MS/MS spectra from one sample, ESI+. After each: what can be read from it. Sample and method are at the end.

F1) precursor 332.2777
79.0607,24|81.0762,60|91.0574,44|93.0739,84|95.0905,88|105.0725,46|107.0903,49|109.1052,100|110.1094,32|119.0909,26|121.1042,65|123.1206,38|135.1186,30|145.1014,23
Ion formula probably C18H38NO4+. Some main peaks are unassigned, so the spectrum may be mixed. It comes off at 5.8 min.

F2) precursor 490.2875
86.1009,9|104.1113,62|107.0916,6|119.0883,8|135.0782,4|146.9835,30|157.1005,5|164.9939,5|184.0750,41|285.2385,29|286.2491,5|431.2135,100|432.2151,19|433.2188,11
Composition C22H46NNaO7P+; not identified further. This scan alone may not settle the call. It comes off at 6.0 min.

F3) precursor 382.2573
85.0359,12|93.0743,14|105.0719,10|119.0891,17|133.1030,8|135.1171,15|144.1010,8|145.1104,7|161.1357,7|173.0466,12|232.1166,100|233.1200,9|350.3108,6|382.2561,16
Composition C21H36NO5+; not identified further. This scan alone may not settle the call. It comes off at 5.3 min.

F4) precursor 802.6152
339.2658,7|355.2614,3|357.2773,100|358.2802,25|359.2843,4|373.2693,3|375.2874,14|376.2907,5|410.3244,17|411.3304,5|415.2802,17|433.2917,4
Ion formula probably C48H84NO8+. This ion alone may not settle the call. It comes off at 6.2 min.

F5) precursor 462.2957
107.0938,10|108.0804,6 C7H10N+|109.1027,5|121.1050,8|137.1382,9|155.0128,11|164.1494,5|178.1572,5|290.2841,100 C20H36N+|291.2874,12|308.2954,48 C20H38NO+|309.2943,11|388.2582,8|462.3015,9 C23H45NO6P+ precursor
Probably LPE O-18:3, C23H44NO6P, as [M+H]+. This scan alone may not settle the call. Estimated probability 0.77. It comes off at 6.5 min.

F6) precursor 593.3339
124.0796,7|180.1031,100 C10H14NO2+|181.1078,12|303.1702,35 C17H23N2O3+|304.1716,9|343.1632,9 C14H23N4O6+|344.1718,6|345.1747,3|468.2466,9
Tentatively Urobilinogen, CCC1=C(C)C(Cc2[nH]c(Cc3[nH]c(CC4NC(=O)C(C)=C4CC)c(C)c3CCC(=O)O)c(CCC(=O)O)c2C)NC1=O (C33H44N4O6, [M+H]+). Estimated probability 0.63. It comes off at 5.6 min.
Possible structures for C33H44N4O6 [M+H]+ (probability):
  Urobilinogen, CCC1=C(C)C(Cc2[nH]c(Cc3[nH]c(CC4NC(=O)C(C)=C4CC)c(C)c3CCC(=O)O)c(CCC(=O)O)c2C)NC1=O: 63%
  CCC1=C(C)C(Cc2[nH]c(Cc3[nH]c(CC4NC(=O)C(CC)=C4C)c(C)c3CCC(=O)O)c(CCC(=O)O)c2C)NC1=O: 6%
  not listed: 31%

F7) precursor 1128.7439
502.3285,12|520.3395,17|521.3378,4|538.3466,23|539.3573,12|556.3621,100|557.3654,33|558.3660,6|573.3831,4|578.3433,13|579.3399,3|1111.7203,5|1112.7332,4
Ion formula probably C66H102N3O12+. This ion alone may not settle the call. Some main peaks are unassigned, so the spectrum may be mixed. It comes off at 5.8 min.

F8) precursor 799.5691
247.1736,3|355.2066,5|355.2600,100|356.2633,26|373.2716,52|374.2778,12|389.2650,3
Ion formula probably C48H79O9+. This ion alone may not settle the call. It comes off at 5.4 min.

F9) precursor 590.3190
86.1039,9|95.0925,9|107.0905,10|146.9837,100 C4H4O4P+|149.0972,8 C10H13O+|184.0736,13|188.1385,12|335.2092,22 C19H29NO4+•|385.2690,32|386.2753,8|407.2475,20|531.2425,48|532.2534,15|590.3116,19
A weak lead: LPC 22:6, C30H50NO7P, [M+Na]+. This scan alone may not settle the call. Estimated probability 0.58. It comes off at 6.3 min.

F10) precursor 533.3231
85.0349,12|126.0259,18|184.0744,12|215.1504,9|227.1448,9|228.1496,16|319.2407,10 C16H35N2O2S+|337.2519,38|338.2586,18 C19H34N2O3+•|355.2670,18 C21H39O2S+|462.2649,100|463.2651,18 C25H39N2O4S+ (CH10O3 lost)|464.2697,11|531.3054,9
Tentatively Taurocholic acid, CC(CCC(=O)NCCS(=O)(=O)O)C1CCC2C3C(O)CC4CC(O)CCC4(C)C3CC(O)C12C or a related isomer (C26H45NO7S, [M+NH4]+). Estimated probability 0.70. It comes off at 5.5 min.
Possible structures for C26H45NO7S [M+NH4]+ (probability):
  Taurocholic acid, CC(CCC(=O)NCCS(=O)(=O)O)C1CCC2C3C(O)CC4CC(O)CCC4(C)C3CC(O)C12C: 11%
  taurohyocholic acid, CC(CCC(=O)NCCS(=O)(=O)O)C1CCC2C3C(O)C(O)C4CC(O)CCC4(C)C3CCC12C: 8%
  CC(CCC(=O)NCCS(=O)(=O)O)C1CCC2C3CC(O)C4CC(O)CCC4(C)C3CC(O)C12C: 5%
  CC(CCC(=O)NCCS(=O)(=O)O)C1CCC2C3(O)CCC4CC(O)CCC4(C)C3CC(O)C12C: 4%
  not listed: 72%

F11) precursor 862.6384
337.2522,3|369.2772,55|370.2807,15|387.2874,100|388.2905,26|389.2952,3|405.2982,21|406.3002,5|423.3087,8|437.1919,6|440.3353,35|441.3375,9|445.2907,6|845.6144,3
Ion formula probably C50H88NO10+. This ion alone may not settle the call. It comes off at 6.1 min.

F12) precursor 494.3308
110.0763,39|123.0863,7|135.1185,7|137.0992,9|156.0790,100|184.0747,18 C10H8N4+•|205.1100,6|209.1058,17 C11H15NO3+•|225.1660,8|227.1119,14|227.1456,7|319.2353,8 C14H31N4O4+|341.2410,6|355.2551,7
Likely formula C25H43N5O5 ([M+H]+, ion C25H44N5O5+). This scan alone may not settle the call. Estimated probability 0.71. It comes off at 5.8 min.
Possible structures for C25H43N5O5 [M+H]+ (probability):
  CCCCCCCCCCCCCC(=O)NCC(=O)NC(C)C(=O)NC(Cc1cnc[nH]1)C(=O)O: 14%
  CCCCCCCCCCCCCC(=O)NC(C)C(=O)NCC(=O)NC(Cc1cnc[nH]1)C(=O)O (in silico): 3%
  not listed: 83%

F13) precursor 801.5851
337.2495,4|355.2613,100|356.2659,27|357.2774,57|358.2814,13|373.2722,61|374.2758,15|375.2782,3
Ion formula probably C48H81O9+. This scan alone may not settle the call. It comes off at 5.6 min.

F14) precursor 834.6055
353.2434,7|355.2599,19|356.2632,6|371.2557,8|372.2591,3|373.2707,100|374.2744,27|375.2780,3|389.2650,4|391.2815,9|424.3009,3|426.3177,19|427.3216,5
Composition C48H84NO10+; not identified further. This ion alone may not settle the call. It comes off at 5.3 min.

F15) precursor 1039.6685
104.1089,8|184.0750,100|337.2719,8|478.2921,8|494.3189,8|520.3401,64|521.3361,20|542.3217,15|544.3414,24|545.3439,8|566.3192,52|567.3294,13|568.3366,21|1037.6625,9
Ion formula probably C52H101N2O14P2+. This scan alone may not settle the call. Some main peaks are unassigned, so the spectrum may be mixed. It comes off at 6.3 min.

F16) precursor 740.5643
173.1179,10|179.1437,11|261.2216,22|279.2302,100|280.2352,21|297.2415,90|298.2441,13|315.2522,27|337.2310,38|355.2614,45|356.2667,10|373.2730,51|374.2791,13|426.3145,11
Small ions: 173.1179 C9H17O3+. No confident formula. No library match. It comes off at 5.8 min.

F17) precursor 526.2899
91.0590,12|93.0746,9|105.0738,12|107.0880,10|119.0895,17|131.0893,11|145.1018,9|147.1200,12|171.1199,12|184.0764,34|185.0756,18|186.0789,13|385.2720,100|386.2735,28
Composition C27H45NO7P+; not identified further. It comes off at 6.3 min.

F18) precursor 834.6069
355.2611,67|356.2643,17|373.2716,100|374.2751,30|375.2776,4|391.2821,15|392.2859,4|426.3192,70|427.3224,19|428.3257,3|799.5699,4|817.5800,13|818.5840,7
Ion formula probably C48H84NO10+. This ion alone may not settle the call. It comes off at 5.4 min.

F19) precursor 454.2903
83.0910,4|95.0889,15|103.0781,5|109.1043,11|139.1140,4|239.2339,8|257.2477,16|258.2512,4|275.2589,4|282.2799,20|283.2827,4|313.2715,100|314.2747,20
Composition C21H45NO7P+; not identified further. This scan alone may not settle the call. It comes off at 6.4 min.

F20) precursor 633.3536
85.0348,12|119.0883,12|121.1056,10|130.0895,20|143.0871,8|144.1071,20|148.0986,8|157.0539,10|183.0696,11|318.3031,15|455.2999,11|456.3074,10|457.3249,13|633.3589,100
Ion formula probably C33H54NaO10+. This scan alone may not settle the call. It comes off at 6.2 min.

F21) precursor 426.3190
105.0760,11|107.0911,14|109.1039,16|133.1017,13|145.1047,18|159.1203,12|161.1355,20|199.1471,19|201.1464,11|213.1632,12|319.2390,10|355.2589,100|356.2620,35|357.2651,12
Composition C24H44NO5+; not identified further. Some main peaks are unassigned, so the spectrum may be mixed. It comes off at 5.9 min.

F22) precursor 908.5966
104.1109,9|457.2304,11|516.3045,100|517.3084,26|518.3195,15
Ion formula probably C50H87NO11P+. This scan alone may not settle the call. Estimated probability 0.69. It comes off at 6.2 min.

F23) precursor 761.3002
299.1379,100 C14H21NO6+•|300.1404,16|475.1698,42|476.1729,12
Tentatively Bilirubin glucuronide, C=CC1=C(C)C(=Cc2[nH]c(Cc3[nH]c(C=C4NC(=O)C(C)=C4C=C)c(C)c3CCC(=O)O)c(CCC(=O)OC3OC(C(=O)O)C(O)C(O)C3O)c2C)NC1=O or a related isomer (C39H44N4O12, [M+H]+). Estimated probability 0.53. It comes off at 5.7 min.
Possible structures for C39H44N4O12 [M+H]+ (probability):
  Bilirubin glucuronide, C=CC1=C(C)C(=Cc2[nH]c(Cc3[nH]c(C=C4NC(=O)C(C)=C4C=C)c(C)c3CCC(=O)O)c(CCC(=O)OC3OC(C(=O)O)C(O)C(O)C3O)c2C)NC1=O: 23%
  mono(glucosyluronic acid)bilirubin, C=CC1=C(C)C(=Cc2[nH]c(Cc3[nH]c(C=C4NC(=O)C(C)=C4C=C)c(C)c3CCC(=O)OC3OC(C(=O)O)C(O)C(O)C3O)c(CCC(=O)O)c2C)NC1=O: 21%
  C=CC1=C(C)C(=Cc2[nH]c(Cc3[nH]c(C=C4NC(=O)C(C)=C4C=C)c(C)c3CCC(=O)O)c(CCC(=O)OC3C(O)C(O)OC(C(=O)O)C3O)c2C)NC1=O: 3%
  C=CC1=C(C)C(=Cc2[nH]c(Cc3[nH]c(C=C4NC(=O)C(C)=C4C=C)c(C)c3CCC(=O)O)c(CCC(=O)OC3C(O)OC(C(=O)O)C(O)C3O)c2C)NC1=O: 3%
  not listed: 50%

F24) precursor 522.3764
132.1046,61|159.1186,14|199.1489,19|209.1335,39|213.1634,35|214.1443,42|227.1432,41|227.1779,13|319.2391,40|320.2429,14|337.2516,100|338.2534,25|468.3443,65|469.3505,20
Composition C30H52NO6+; not identified further. This scan alone may not settle the call. It comes off at 5.6 min.

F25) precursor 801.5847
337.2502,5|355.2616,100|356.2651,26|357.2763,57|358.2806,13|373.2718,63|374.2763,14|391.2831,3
Ion formula probably C48H81O9+. This scan alone may not settle the call. It comes off at 5.6 min.

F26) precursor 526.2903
91.0606,15|93.0734,19|107.0904,17|117.0728,12|121.1049,13|129.0730,16|131.0886,27|133.1023,18 C10H13+|145.1045,24|147.1247,15|184.0751,42 C12H10NO+|185.0804,14|186.0807,17|385.2745,100 C25H37O3+
Ion formula probably C27H45NO7P+. Estimated probability 0.70. It comes off at 6.3 min.

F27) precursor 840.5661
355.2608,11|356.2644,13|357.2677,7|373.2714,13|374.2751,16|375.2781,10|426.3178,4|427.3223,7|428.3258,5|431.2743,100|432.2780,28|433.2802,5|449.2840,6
Composition C48H80NaO10+; not identified further. What was isolated is the M+1 isotope of that ion. Estimated probability 0.95. It comes off at 5.4 min.

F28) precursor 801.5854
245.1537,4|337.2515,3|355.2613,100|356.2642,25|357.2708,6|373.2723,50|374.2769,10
Ion formula probably C48H81O9+. This scan alone may not settle the call. It comes off at 5.4 min.

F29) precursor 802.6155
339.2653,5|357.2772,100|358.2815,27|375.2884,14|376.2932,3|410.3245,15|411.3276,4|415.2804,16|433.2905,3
Composition C48H84NO8+; not identified further. This ion alone may not settle the call. It comes off at 6.2 min.

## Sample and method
Organism or sample type: Mus musculus
MS platform: maXis 4G
Treatment: taurocholic acid gavage
Extract: methanol-water (7:3)
Material: jejunum
Data set: Bile acids gavage experiment
MassIVE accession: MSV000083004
